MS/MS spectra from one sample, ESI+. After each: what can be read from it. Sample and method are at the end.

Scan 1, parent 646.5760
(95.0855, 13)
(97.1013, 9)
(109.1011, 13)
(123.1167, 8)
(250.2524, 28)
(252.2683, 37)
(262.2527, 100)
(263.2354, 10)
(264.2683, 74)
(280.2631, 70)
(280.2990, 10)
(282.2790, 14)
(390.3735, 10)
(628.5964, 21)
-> Reads as inorganic or metal-containing ion. A better scan would help confirm this. Confidence 0.78. Retention 63.7 min.

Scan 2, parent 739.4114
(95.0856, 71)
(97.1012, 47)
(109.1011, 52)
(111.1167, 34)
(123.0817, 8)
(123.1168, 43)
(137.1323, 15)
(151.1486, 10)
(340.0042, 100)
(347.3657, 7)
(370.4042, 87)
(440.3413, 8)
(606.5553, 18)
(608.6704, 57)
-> Low-mass fragments fit 151.1486 C11H19+, 137.1323 C10H17+, 123.1168 C9H15+, 111.1167 C8H15+, 109.1011 C8H13+, 97.1012 C7H13+, 95.0856 C7H11+. Retention 63.7 min.

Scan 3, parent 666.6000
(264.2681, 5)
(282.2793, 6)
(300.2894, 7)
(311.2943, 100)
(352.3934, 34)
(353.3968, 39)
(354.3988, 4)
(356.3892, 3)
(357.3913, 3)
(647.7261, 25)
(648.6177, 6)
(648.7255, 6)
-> Peaks explained: 352.3934 C24H50N+, 311.2943 C20H39O2+, 300.2894 C18H38NO2+, 282.2793 C18H36NO+, 264.2681 C18H34N+. Tentative composition C41H80NO5+. Confidence 0.68. Retention 63.7 min.

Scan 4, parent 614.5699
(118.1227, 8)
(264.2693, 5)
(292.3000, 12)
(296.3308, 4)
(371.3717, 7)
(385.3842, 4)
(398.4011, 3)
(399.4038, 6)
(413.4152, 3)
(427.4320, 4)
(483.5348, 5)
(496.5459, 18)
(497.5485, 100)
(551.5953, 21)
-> Tentative composition C37H76NO5+. The call may need more than this one scan. Retention 63.8 min.

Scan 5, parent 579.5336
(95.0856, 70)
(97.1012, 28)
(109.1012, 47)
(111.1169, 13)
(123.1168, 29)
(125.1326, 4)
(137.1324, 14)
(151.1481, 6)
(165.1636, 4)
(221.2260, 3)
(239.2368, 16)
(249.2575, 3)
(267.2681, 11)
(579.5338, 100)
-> Assigned ions: 109.1012 C8H13+, 95.0856 C7H11+. Tentative composition C37H71O4+. Retention 63.8 min.

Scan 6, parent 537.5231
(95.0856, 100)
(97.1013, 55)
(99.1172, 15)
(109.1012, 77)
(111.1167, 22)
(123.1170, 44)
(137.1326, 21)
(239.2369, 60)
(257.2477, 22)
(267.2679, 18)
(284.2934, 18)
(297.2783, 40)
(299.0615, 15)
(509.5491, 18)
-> Candidate ion formulas, none certain: C35H69O3+ (81% of fragment height). The first would be C35H68O3 as [M+H]+. If C35H69O3+: fragments: 239.2369 C16H31O+, 109.1012 C8H13+, 97.1013 C7H13+, 95.0856 C7H11+. Retention 63.8 min.

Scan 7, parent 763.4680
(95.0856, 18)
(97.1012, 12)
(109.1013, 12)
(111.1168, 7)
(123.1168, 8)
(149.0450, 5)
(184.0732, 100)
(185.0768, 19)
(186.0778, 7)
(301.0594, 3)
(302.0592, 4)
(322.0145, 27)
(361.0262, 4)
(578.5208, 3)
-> Low-mass fragments fit 123.1168 C9H15+, 111.1168 C8H15+, 109.1013 C8H13+, 97.1012 C7H13+, 95.0856 C7H11+. Retention 63.9 min.

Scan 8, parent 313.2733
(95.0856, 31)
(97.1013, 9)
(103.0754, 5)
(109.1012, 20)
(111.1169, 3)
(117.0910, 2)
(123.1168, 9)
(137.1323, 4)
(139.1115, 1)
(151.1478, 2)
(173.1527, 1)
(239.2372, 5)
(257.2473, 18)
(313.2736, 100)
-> Assigned ions: 257.2473 C16H33O2+, 109.1012 C8H13+, 97.1013 C7H13+, 95.0856 C7H11+. Probably MG 16:0, C19H38O4, as [M+H-H2O]+. Confidence 0.73. Retention 63.9 min.

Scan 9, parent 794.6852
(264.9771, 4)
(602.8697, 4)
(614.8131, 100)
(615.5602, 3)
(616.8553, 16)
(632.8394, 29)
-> The ion is C48H92NO7+. A better scan would help confirm this. Some main peaks are unassigned, so the spectrum may be mixed. Retention 63.9 min.

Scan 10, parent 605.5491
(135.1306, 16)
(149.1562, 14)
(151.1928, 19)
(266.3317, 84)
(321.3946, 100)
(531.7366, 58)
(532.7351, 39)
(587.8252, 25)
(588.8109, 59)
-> The ion is C39H73O4+. A better scan would help confirm this. Retention 64.0 min.

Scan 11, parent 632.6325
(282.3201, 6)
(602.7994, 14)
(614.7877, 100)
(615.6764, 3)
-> Reads as inorganic or metal-containing ion. Confidence 0.80. Retention 64.0 min.

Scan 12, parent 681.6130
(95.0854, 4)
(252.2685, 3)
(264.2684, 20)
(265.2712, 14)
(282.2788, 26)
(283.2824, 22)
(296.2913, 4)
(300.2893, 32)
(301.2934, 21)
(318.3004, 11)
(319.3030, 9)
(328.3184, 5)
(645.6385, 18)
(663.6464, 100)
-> The ion is C41H81N2O5+. This ion alone may not settle the call. Some main peaks are unassigned, so the spectrum may be mixed. Retention 64.0 min.

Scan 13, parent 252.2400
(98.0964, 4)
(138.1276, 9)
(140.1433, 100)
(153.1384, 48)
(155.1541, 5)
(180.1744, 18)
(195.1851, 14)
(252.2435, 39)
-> No annotation. Retention 64.1 min.

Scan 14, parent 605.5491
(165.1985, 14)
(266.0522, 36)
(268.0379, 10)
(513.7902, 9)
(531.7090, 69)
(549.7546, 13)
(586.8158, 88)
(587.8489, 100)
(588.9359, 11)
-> The ion is C39H73O4+. A better scan would help confirm this. Retention 64.1 min.

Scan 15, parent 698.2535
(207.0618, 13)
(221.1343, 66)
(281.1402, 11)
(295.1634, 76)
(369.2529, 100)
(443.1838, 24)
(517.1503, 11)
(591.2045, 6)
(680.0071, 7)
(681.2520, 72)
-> Reads as siloxane background ion. A better scan would help confirm this. Confidence 0.93. Retention 64.1 min.

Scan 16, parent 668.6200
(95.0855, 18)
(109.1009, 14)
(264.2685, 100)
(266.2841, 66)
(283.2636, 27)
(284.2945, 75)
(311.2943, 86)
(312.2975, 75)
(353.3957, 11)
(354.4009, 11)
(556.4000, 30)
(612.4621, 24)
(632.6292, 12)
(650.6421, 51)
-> Tentative composition C41H82NO5+. A better scan would help confirm this. Confidence 0.73. Retention 64.1 min.

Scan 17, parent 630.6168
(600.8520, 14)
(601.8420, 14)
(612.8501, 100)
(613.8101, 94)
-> The ion is C42H80NO2+. A better scan would help confirm this. Some main peaks are unassigned, so the spectrum may be mixed. Retention 64.2 min.

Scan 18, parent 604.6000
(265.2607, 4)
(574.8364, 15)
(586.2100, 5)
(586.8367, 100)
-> The ion is C40H78NO2+. A better scan would help confirm this. Some main peaks are unassigned, so the spectrum may be mixed. Retention 64.2 min.

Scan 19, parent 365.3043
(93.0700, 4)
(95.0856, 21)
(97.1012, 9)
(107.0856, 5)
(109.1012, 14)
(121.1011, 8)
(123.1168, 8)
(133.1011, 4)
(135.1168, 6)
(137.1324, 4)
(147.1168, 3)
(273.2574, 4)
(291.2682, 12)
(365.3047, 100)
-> Tentatively the lipid MG 20:2 (C23H42O4, [M+H-H2O]+). Confidence 0.50. Retention 64.4 min.

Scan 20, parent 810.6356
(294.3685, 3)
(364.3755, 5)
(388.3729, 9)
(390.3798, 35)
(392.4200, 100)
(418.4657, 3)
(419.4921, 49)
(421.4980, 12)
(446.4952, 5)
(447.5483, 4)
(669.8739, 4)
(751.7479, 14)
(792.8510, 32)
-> The ion is C47H89NO7P+. A better scan would help confirm this. Some main peaks are unassigned, so the spectrum may be mixed. Retention 64.4 min.

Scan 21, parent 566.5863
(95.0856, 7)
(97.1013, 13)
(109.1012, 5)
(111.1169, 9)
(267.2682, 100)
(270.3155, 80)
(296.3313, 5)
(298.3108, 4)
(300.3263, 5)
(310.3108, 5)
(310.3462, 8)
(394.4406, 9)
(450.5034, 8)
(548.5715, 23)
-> Fragment formulas: 394.4406 C27H56N+, 270.3155 C18H40N+, 267.2682 C18H35O+, 97.1013 C7H13+. Ion C37H76NO2+, likely [M+H]+ of C37H75NO2; structure open. Confidence 0.81. Retention 64.5 min.

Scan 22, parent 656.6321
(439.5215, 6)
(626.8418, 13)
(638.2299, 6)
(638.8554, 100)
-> Tentative composition C44H82NO2+. A better scan would help confirm this. Some main peaks are unassigned, so the spectrum may be mixed. Retention 64.6 min.

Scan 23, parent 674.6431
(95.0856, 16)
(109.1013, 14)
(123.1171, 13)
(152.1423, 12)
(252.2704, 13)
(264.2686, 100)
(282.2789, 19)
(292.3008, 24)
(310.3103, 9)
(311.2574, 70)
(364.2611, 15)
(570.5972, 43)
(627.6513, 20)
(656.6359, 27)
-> Mass differences fit H2O to 656.6359. Probably Cer 42:0;O2, C42H85NO3, as [M+Na]+. This ion alone may not settle the call. Confidence 0.72. Retention 64.6 min.

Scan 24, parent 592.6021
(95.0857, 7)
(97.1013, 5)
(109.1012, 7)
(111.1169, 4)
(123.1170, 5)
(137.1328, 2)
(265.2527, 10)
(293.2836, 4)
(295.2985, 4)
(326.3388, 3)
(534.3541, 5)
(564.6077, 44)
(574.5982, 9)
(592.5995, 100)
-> Mass differences fit CO to 564.6077. Fragments: 564.6077 C38H78NO+, 265.2527 C18H33O+, 123.1170 C9H15+, 109.1012 C8H13+, 97.1013 C7H13+, 95.0857 C7H11+. Ion C39H78NO2+, likely [M+H]+ of C39H77NO2; structure open. Confidence 0.71. Retention 64.6 min.

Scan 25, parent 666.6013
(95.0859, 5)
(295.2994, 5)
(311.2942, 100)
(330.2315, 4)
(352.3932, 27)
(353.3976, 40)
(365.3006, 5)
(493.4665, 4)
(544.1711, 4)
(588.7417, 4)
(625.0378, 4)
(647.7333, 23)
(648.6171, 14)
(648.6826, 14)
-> The ion is C41H80NO5+. Class: Glycerolipids. A better scan would help confirm this. Confidence 0.97. Retention 64.7 min.

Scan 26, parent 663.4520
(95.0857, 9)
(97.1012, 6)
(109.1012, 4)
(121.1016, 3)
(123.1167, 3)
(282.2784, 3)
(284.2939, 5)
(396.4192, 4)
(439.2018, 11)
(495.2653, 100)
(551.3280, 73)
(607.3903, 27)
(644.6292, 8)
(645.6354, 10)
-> Mass differences fit C4H8 to 607.3903. Fragment formulas: 607.3903 C38H56O4P+, 551.3280 C34H48O4P+, 495.2653 C30H40O4P+, 439.2018 C26H32O4P+. Likely Tris(2,4-di-tert-butylphenyl)phosphate, CC(C)(C)c1ccc(OP(=O)(Oc2ccc(C(C)(C)C)cc2C(C)(C)C)Oc2ccc(C(C)(C)C)cc2C(C)(C)C)c(C(C)(C)C)c1 (C42H63O4P, [M+H]+). Class: Organic phosphoric acids and derivatives. Confidence 0.77. Retention 64.8 min.
Chance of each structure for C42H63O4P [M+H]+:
  Tris(2,4-di-tert-butylphenyl)phosphate, CC(C)(C)c1ccc(OP(=O)(Oc2ccc(C(C)(C)C)cc2C(C)(C)C)Oc2ccc(C(C)(C)C)cc2C(C)(C)C)c(C(C)(C)C)c1, p=0.77
  tris(3,5-ditert-butylphenyl) phosphate, CC(C)(C)c1cc(OP(=O)(Oc2cc(C(C)(C)C)cc(C(C)(C)C)c2)Oc2cc(C(C)(C)C)cc(C(C)(C)C)c2)cc(C(C)(C)C)c1, p=0.04
  none of these, p=0.19

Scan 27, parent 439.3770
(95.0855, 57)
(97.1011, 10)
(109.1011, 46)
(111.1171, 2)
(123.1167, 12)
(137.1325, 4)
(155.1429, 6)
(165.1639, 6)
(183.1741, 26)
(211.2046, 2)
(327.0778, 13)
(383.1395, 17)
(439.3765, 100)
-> Tentative composition C27H51O4+. Class: Glycerolipids. Confidence 0.80. Retention 64.8 min.

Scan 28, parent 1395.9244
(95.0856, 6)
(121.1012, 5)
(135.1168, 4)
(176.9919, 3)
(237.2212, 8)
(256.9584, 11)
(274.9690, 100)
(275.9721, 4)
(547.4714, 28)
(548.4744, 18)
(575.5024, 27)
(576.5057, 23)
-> Assigned ions: 256.9584 C3H8NaO8P2+, 237.2212 C16H29O+. Ion C75H138NaO17P2+, likely [M+Na]+ of C75H138O17P2; structure open. Class: Glycerophospholipids. Confidence 0.80. Retention 64.9 min.

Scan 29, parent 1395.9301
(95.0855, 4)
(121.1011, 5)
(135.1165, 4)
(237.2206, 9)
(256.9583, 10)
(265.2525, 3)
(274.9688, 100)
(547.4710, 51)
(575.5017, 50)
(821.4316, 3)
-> Peaks explained: 256.9583 C3H8NaO8P2+, 121.1011 C9H13+, 95.0855 C7H11+. Ion C75H138NaO17P2+, likely [M+Na]+ of C75H138O17P2; structure open. Class: Glycerophospholipids. Confidence 0.82. Retention 65.0 min.

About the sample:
Source: Homo sapiens
Instrument: LTQ Orbitrap Velos
Preparation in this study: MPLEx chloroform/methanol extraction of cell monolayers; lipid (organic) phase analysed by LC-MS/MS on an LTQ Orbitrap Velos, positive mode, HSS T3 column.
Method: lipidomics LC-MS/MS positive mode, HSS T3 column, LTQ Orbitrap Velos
Material: primary human airway epithelial cells
Time: 24 h
Treatment: mock infection
Dataset: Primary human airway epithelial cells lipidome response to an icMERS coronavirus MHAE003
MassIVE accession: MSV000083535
